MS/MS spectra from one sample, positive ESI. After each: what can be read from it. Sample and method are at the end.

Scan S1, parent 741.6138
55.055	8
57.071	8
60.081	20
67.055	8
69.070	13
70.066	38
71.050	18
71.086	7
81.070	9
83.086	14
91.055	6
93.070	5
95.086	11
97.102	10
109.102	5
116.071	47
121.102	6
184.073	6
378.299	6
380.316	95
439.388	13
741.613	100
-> Small ions: 121.102 C9H13+, 116.071 C5H10NO2+, 109.102 C8H13+, 97.102 C7H13+, 95.086 C7H11+, 93.070 C7H9+, 91.055 C7H7+, 83.086 C6H11+, 81.070 C6H9+, 71.086 C5H11+, 71.050 C4H7O+, 70.066 C4H8N+, 69.070 C5H9+, 67.055 C5H7+, 60.081 C3H10N+. Often a marker: 70.066 (proline immonium); isomers are possible. Formula: undetermined. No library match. It comes off at 648 s.

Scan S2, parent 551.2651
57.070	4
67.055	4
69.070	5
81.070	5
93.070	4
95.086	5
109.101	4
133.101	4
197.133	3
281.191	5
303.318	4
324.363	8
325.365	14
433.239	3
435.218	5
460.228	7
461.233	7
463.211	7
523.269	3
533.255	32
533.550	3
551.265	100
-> Likely formula C33H34N4O4 ([M+H]+, ion C33H35N4O4+). Likely class: Tetrapyrroles and derivatives. A better scan would help confirm this. It comes off at 650 s.
Fragment ions: 551.265 = C33H35N4O4+ (precursor) | 533.255 = C33H33N4O3+ (loss of H2O) | 461.233 = C27H31N3O4+• | 460.228 = C32H30NO2+ (loss of CH5N3O2) | 435.218 = C25H29N3O4+• | 281.191 = C20H25O+ | 197.133 = C15H17+ | 133.101 = C10H13+ | 109.101 = C8H13+ | 95.086 = C7H11+ | 93.070 = C7H9+ | 81.070 = C6H9+ | 69.070 = C5H9+ | 67.055 = C5H7+ | 57.070 = C4H9+

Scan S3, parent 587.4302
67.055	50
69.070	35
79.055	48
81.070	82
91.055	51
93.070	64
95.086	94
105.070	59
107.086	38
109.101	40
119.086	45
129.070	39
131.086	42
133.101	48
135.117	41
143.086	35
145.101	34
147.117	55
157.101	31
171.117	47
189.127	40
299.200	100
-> Ion formula probably C36H59O6+. It comes off at 651 s.
Fragment ions: 189.127 = C13H17O+ | 171.117 = C13H15+ | 157.101 = C12H13+ | 147.117 = C11H15+ | 145.101 = C11H13+ | 143.086 = C11H11+ | 135.117 = C10H15+ | 133.101 = C10H13+ | 131.086 = C10H11+ | 129.070 = C10H9+ | 119.086 = C9H11+ | 109.101 = C8H13+ | 107.086 = C8H11+ | 105.070 = C8H9+ | 95.086 = C7H11+ | 93.070 = C7H9+ | 91.055 = C7H7+ | 81.070 = C6H9+ | 79.055 = C6H7+ | 69.070 = C5H9+ | 67.055 = C5H7+

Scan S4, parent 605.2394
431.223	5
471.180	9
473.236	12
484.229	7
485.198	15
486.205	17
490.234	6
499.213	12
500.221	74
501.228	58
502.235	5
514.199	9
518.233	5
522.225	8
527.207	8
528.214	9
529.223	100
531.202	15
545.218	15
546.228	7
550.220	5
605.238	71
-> The ion is C35H33N4O6+. It comes off at 657 s.

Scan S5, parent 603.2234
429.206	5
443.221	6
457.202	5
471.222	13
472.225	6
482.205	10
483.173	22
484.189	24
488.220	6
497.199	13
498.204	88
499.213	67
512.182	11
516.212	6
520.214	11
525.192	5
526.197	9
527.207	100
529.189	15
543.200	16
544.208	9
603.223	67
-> Ion formula probably C35H31N4O6+. It comes off at 659 s.
Fragment ions: 603.223 = C35H31N4O6+ (precursor) | 529.189 = C32H25N4O4+ (loss of C3H6O2) | 525.192 = C33H25N4O3+ (loss of C2H6O3) | 520.214 = C33H30NO5+ (loss of C2HN3O) | 512.182 = C29H26N3O6+ (loss of C6H5N) | 498.204 = C29H28N3O5+ | 497.199 = C32H25N4O2+ | 484.189 = C28H26N3O5+ | 483.173 = C32H23N2O3+ | 471.222 = C33H29NO2+•
Chance of each structure for C35H30N4O6 [M+H]+: 46% C=CC1=C(C)C2=NC1=CC1=C(C)C3=C(O)C(O)(C(=O)OC)C(=C4N=C(C=c5[nH]c(c(C=C)c5C)=C2)C(C)=C4C=CC(=O)O)C3=N1 | 54% none of these

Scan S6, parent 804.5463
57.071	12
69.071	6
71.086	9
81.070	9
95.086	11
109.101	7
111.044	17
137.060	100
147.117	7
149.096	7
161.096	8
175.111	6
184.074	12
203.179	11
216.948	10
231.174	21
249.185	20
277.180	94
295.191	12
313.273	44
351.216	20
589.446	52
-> Small ions: 161.096 C11H13O+, 147.117 C11H15+, 111.044 C6H7O2+, 109.101 C8H13+, 95.086 C7H11+, 81.070 C6H9+, 71.086 C5H11+, 57.071 C4H9+. Formula: undetermined. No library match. It comes off at 660 s.

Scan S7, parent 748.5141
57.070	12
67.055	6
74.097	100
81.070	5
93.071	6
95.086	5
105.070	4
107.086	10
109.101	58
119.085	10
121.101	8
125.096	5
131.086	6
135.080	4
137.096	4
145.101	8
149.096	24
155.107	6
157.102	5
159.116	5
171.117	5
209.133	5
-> Ion formula probably C46H70NO7+. It comes off at 660 s.
Fragment ions: 209.133 = C16H17+ | 171.117 = C13H15+ | 157.102 = C12H13+ | 155.107 = C9H15O2+ | 149.096 = C10H13O+ | 145.101 = C11H13+ | 137.096 = C9H13O+ | 135.080 = C9H11O+ | 131.086 = C10H11+ | 125.096 = C8H13O+ | 121.101 = C9H13+ | 119.085 = C9H11+ | 109.101 = C8H13+ | 107.086 = C8H11+ | 105.070 = C8H9+ | 95.086 = C7H11+ | 93.071 = C7H9+ | 81.070 = C6H9+ | 67.055 = C5H7+ | 57.070 = C4H9+

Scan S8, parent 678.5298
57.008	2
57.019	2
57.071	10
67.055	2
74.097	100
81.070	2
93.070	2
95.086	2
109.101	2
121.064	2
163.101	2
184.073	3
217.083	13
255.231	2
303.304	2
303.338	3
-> Ion formula probably C38H73NNaO7+. It comes off at 662 s.
Fragment ions: 74.097 = C4H12N+ | 57.071 = C4H9+

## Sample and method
Source given for the study: environmental samples
MS platform: Q Exactive HF
Preparation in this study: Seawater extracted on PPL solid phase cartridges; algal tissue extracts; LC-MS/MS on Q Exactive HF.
Material: algal tissue extract
Setting: kelp forest site 1
Title: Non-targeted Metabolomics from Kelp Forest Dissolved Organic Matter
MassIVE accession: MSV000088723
